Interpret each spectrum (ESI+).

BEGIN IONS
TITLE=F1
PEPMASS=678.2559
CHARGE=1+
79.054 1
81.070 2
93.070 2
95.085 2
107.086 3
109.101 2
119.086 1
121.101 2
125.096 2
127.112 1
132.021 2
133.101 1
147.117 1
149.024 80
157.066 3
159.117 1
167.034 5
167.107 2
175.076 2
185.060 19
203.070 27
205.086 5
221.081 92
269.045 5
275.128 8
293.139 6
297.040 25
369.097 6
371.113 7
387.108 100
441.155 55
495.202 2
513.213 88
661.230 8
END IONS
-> Likely O=C1OCCCCOC(=O)c2ccc(cc2)C(=O)OCCCCOC(=O)c2ccc(cc2)C(=O)OCCCCOC(=O)c2ccc1cc2 (C36H36O12, [M+NH4]+). Retention 6.9 min.
Chance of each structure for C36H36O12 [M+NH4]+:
72% O=C1OCCCCOC(=O)c2ccc(cc2)C(=O)OCCCCOC(=O)c2ccc(cc2)C(=O)OCCCCOC(=O)c2ccc1cc2
28% other
Annotated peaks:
149.024 = C8H5O3+
167.034 = C8H7O4+
185.060 = C12H9O2+
203.070 = C12H11O3+
205.086 = C12H13O3+
221.081 = C12H13O4+
269.045 = C15H9O5+
275.128 = C16H19O4+
293.139 = C16H21O5+
297.040 = C16H9O6+
369.097 = C20H17O7+
371.113 = C20H19O7+
387.108 = C20H19O8+
441.155 = C24H25O8+
513.213 = C28H33O9+ loss of C8H7NO3
661.230 = C36H37O12+ loss of NH3

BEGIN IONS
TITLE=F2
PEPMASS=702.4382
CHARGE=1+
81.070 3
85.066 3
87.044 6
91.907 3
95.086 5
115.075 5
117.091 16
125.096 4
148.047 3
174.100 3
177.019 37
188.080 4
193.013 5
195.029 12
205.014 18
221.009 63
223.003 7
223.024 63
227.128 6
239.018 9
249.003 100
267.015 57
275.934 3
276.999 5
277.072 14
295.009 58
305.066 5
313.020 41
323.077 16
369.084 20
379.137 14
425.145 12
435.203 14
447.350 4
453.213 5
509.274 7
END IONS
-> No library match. Formula: undetermined. By mass alone: 117.091 C6H13O2+, 115.075 C6H11O2+, 95.086 C7H11+, 87.044 C4H7O2+. Retention 8.3 min.

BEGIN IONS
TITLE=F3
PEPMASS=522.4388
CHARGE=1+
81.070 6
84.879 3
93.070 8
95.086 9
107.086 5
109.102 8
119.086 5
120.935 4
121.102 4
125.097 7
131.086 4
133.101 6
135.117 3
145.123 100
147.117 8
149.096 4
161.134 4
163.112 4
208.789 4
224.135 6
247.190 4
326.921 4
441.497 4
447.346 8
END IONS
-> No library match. Candidate ion formulas, none certain: C28H60NO7+ (72% of fragment height). By mass alone: 147.117 C11H15+, 145.123 C8H17O2+, 133.101 C10H13+, 109.102 C8H13+, 107.086 C8H11+, 95.086 C7H11+, 93.070 C7H9+, 81.070 C6H9+. Retention 6.9 min.

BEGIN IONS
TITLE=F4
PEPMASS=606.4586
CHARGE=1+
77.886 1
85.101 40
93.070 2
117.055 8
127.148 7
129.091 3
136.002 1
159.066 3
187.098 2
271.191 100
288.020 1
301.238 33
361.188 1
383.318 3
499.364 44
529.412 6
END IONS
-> Tentative composition C32H64NO9+. Another ion of the same compound would help confirm this. Retention 8.4 min.
Annotated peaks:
85.101 = C6H13+
117.055 = C5H9O3+
127.148 = C9H19+
271.191 = C15H27O4+
301.238 = C17H33O4+
529.412 = C30H57O7+ loss of C2H7NO2

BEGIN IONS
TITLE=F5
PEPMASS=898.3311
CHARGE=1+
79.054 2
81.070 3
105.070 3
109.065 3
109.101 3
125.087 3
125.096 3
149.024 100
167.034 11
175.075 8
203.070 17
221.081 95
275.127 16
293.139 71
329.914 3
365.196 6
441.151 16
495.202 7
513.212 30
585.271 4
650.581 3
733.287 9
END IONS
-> Tentatively O=C1OCCCCOC(=O)c2ccc(cc2)C(=O)OCCCCOC(=O)c2ccc(cc2)C(=O)OCCCCOC(=O)c2ccc(cc2)C(=O)OCCCCOC(=O)c2ccc1cc2 (C48H48O16, [M+NH4]+). Retention 7.2 min.
Chance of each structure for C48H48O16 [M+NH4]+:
66% O=C1OCCCCOC(=O)c2ccc(cc2)C(=O)OCCCCOC(=O)c2ccc(cc2)C(=O)OCCCCOC(=O)c2ccc(cc2)C(=O)OCCCCOC(=O)c2ccc1cc2
34% other
Annotated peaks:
149.024 = C8H5O3+
167.034 = C8H7O4+
175.075 = C11H11O2+
203.070 = C12H11O3+
221.081 = C12H13O4+
275.127 = C16H19O4+
293.139 = C16H21O5+
365.196 = C20H29O6+
441.151 = C34H19N+•
495.202 = C28H31O8+
513.212 = C28H33O9+
585.271 = C32H41O10+
733.287 = C40H45O13+ loss of C8H7NO3

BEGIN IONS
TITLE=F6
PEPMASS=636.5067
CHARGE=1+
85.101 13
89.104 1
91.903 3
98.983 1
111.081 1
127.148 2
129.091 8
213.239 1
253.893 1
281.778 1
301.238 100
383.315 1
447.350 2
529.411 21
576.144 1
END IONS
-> Likely formula C34H66O9 ([M+NH4]+, ion C34H70NO9+). A better scan would help confirm this. Retention 8.6 min.
Chance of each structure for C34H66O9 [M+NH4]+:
15% CCCCCCCCCCCCCC(=O)OCCOCCOCCOCCOCCOCCOC(=O)CCCCCCC (in silico)
85% other
Annotated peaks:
85.101 = C6H13+
129.091 = C7H13O2+
301.238 = C17H33O4+

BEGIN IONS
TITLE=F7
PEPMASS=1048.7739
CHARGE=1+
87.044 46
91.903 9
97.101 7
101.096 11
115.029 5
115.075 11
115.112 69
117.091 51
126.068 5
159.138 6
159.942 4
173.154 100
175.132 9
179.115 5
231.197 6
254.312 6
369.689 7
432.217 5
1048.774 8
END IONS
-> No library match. Formula: undetermined. By mass alone: 173.154 C10H21O2+, 159.138 C9H19O2+, 117.091 C6H13O2+, 115.112 C7H15O+, 115.075 C6H11O2+, 101.096 C6H13O+, 97.101 C7H13+, 87.044 C4H7O2+. Retention 8.4 min.

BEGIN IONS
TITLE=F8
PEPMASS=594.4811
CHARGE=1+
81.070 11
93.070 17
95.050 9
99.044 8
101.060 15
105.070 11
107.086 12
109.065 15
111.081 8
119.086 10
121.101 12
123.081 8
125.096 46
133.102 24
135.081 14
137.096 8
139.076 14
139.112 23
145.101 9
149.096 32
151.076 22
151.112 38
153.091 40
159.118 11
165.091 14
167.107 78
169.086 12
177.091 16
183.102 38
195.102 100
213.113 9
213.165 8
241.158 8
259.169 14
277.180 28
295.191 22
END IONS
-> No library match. Formula: undetermined. By mass alone: 151.112 C10H15O+, 151.076 C9H11O2+, 149.096 C10H13O+, 145.101 C11H13+, 139.112 C9H15O+, 137.096 C9H13O+, 133.102 C10H13+, 123.081 C8H11O+, 121.101 C9H13+, 119.086 C9H11+, 111.081 C7H11O+, 109.065 C7H9O+, 107.086 C8H11+, 105.070 C8H9+, 101.060 C5H9O2+, 99.044 C5H7O2+, 95.050 C6H7O+, 93.070 C7H9+, 81.070 C6H9+. Retention 8.6 min.

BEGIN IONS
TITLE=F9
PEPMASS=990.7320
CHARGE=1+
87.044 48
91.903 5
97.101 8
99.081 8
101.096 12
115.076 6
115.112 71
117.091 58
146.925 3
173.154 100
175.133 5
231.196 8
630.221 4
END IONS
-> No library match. Formula: undetermined. By mass alone: 173.154 C10H21O2+, 117.091 C6H13O2+, 115.112 C7H15O+, 115.076 C6H11O2+, 101.096 C6H13O+, 99.081 C6H11O+, 97.101 C7H13+, 87.044 C4H7O2+. Retention 8.3 min.

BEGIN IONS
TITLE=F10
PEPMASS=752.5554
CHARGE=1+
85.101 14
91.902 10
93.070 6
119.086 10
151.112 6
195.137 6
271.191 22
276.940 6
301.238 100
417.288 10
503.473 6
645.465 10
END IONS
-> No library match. Formula: undetermined. By mass alone: 151.112 C10H15O+, 119.086 C9H11+, 93.070 C7H9+, 85.101 C6H13+. Retention 8.6 min.

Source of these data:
Organism listed for the study: Homo sapiens
Mass spectrometer: Q Exactive
Preparation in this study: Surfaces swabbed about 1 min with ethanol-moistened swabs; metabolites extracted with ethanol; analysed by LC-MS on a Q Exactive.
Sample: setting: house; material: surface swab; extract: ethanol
Title: Homechem LCMS data
